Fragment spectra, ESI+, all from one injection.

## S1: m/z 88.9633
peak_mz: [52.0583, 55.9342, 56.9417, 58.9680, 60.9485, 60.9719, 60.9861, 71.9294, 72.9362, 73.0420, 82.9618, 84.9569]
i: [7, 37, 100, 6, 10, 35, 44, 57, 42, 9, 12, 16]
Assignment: Likely inorganic or metal-containing ion. A better scan would help confirm this. It comes off at 18.0 min.

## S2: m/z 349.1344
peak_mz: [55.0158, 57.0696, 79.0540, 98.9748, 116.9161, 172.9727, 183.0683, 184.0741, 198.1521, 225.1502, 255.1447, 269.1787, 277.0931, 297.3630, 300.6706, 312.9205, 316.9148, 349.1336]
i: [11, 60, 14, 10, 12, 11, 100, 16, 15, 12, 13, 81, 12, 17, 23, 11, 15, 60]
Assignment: Neutral losses: SO3 to 269.1787. No formula scored well. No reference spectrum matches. It comes off at 18.0 min.

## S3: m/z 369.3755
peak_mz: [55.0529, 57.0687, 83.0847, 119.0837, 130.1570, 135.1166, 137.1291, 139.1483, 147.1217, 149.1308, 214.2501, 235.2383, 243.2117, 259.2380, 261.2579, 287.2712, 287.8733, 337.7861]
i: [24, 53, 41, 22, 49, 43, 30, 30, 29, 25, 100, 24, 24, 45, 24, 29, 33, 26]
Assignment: No formula scored well. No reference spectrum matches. It comes off at 18.2 min.

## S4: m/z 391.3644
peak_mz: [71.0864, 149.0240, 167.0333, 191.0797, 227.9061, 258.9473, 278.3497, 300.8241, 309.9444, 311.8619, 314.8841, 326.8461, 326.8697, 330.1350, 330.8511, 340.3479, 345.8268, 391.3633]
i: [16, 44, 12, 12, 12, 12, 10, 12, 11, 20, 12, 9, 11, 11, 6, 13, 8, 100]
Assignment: Tentative composition C23H48N2NaO+. This ion alone may not settle the call. It comes off at 18.2 min.

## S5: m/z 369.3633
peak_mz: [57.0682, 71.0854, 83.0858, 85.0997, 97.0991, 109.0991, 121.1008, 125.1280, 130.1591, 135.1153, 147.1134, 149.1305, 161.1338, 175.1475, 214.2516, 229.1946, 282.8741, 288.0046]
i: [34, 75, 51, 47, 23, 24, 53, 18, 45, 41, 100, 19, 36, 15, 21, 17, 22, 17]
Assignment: No formula scored well. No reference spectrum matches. It comes off at 18.2 min.

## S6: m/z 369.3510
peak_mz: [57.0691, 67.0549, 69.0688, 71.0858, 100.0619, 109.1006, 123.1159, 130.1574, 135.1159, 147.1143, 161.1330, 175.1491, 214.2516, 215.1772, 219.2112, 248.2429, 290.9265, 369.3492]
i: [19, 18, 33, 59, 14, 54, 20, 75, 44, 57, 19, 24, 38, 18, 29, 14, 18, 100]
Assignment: The ion is C27H45+. It comes off at 18.2 min.

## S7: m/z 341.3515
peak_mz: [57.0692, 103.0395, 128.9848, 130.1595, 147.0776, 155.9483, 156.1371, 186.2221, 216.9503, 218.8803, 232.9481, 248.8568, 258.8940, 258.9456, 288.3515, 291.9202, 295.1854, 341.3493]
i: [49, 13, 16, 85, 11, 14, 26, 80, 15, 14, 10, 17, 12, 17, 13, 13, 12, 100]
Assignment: Tentative composition C21H45N2O+. It comes off at 18.3 min.

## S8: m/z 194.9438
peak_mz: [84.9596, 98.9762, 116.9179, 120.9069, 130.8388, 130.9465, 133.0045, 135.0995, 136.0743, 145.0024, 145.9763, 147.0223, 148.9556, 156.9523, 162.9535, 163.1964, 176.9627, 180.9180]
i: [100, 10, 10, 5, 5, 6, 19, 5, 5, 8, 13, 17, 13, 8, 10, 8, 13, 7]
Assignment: Likely inorganic or metal-containing ion. It comes off at 18.3 min.

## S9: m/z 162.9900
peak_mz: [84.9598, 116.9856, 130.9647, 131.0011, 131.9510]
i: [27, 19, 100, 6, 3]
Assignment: Likely inorganic or metal-containing ion. It comes off at 18.4 min.

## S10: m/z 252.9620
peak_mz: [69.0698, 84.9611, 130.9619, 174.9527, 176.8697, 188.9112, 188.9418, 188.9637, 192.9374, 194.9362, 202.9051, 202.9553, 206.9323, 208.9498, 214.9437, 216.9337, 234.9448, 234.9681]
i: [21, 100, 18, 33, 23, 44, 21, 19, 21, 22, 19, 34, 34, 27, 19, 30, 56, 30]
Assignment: Likely inorganic or metal-containing ion. It comes off at 18.4 min.

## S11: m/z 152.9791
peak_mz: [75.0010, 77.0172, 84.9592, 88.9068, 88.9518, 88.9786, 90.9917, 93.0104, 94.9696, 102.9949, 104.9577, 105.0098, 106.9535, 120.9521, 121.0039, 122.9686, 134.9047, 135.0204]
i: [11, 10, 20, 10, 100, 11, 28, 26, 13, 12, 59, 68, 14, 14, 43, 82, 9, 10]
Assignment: Likely inorganic or metal-containing ion. A better scan would help confirm this. It comes off at 18.7 min.

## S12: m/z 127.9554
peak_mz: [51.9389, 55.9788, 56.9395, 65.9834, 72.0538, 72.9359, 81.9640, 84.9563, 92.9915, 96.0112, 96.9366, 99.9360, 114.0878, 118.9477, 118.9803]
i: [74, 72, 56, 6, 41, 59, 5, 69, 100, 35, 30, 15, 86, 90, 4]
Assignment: Likely inorganic or metal-containing ion. It comes off at 18.8 min.

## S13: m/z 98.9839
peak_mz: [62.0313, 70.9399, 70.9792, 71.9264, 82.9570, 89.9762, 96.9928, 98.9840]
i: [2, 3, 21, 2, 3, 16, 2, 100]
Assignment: Likely inorganic or metal-containing ion. It comes off at 18.8 min.

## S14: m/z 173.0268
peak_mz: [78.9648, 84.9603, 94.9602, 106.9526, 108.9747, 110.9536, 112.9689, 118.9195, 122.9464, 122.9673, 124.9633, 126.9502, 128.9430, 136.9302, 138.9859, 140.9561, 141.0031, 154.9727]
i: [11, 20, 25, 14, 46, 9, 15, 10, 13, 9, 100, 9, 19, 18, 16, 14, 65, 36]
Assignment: Likely inorganic or metal-containing ion. It comes off at 18.9 min.

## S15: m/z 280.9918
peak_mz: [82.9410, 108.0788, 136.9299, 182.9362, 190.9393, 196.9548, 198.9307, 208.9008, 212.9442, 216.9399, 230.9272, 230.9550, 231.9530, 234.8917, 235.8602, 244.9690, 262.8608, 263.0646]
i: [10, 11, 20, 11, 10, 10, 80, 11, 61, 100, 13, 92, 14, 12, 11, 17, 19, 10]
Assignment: Likely inorganic or metal-containing ion. It comes off at 19.0 min.

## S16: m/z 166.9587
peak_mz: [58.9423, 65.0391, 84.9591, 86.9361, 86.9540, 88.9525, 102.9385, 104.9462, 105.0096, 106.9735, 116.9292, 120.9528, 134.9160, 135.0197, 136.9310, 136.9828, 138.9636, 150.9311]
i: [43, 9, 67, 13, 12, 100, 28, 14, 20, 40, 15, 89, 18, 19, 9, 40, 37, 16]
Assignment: Likely inorganic or metal-containing ion. It comes off at 19.1 min.

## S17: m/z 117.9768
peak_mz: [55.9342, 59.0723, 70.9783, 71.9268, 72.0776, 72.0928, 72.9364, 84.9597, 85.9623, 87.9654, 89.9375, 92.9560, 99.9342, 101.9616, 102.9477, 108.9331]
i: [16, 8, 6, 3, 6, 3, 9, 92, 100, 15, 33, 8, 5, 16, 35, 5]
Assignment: Likely inorganic or metal-containing ion. It comes off at 19.1 min.

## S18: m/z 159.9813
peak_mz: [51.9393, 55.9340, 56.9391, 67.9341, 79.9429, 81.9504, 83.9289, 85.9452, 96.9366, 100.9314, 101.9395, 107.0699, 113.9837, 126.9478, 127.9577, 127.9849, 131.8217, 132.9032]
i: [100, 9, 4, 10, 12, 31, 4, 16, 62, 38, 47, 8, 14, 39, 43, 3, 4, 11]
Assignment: Likely inorganic or metal-containing ion. It comes off at 19.1 min.

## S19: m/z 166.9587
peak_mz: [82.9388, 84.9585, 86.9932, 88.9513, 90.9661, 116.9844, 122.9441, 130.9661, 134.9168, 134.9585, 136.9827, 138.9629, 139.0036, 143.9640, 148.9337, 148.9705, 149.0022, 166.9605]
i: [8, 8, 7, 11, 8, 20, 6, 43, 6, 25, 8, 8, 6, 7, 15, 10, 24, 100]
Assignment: Likely inorganic or metal-containing ion. It comes off at 19.7 min.

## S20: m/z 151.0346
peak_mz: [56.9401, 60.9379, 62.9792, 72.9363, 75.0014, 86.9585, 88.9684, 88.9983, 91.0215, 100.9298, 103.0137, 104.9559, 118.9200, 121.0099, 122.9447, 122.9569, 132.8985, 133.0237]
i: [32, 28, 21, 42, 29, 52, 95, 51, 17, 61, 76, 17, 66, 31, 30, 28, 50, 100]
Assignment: Tentative composition C3H7N2O5+. Some main peaks are unassigned, so the spectrum may be mixed. It comes off at 19.9 min.

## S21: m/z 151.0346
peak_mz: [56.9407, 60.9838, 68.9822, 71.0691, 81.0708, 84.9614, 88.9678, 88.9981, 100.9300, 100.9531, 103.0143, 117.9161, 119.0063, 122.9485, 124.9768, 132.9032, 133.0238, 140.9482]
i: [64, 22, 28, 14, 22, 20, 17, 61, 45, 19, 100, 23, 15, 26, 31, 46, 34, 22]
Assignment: Neutral losses: H2O to 133.0238, HPO3 to 71.0691. No formula scored well. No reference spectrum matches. It comes off at 20.6 min.

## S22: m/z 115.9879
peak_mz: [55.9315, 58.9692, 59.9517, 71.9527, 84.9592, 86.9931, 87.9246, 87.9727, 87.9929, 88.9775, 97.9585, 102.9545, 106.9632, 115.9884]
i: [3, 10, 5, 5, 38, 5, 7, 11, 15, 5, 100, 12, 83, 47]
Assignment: Likely inorganic or metal-containing ion. It comes off at 21.0 min.

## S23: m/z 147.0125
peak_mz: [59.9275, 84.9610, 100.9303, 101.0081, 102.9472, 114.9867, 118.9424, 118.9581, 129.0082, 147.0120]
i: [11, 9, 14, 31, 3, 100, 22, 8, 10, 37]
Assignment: Likely inorganic or metal-containing ion. It comes off at 21.9 min.

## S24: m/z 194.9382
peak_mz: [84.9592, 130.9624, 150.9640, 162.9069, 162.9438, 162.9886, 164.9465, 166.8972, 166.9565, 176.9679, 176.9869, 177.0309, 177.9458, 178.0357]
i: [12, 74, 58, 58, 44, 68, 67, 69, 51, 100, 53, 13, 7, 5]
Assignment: Likely inorganic or metal-containing ion. It comes off at 22.2 min.

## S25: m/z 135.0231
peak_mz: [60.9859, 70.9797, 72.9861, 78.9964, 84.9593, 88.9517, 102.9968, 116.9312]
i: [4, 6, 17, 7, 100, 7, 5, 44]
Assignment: Likely inorganic or metal-containing ion. It comes off at 22.2 min.

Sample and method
Sample origin: Mus musculus
MS platform: 6545 Q-TOF LC/MS
Health: healthy
Latitude and longitude as deposited: 40.00 N, 83.02 W
Treatment: untreated
Material: bronchoalveolar lavage fluid
Extract: chloroform-methanol-water (1:3:1)
Dataset: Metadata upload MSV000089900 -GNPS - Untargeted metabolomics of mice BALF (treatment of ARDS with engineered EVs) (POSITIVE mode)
Tags: BALF, Mouse, ARDS, Extracellular vesicles
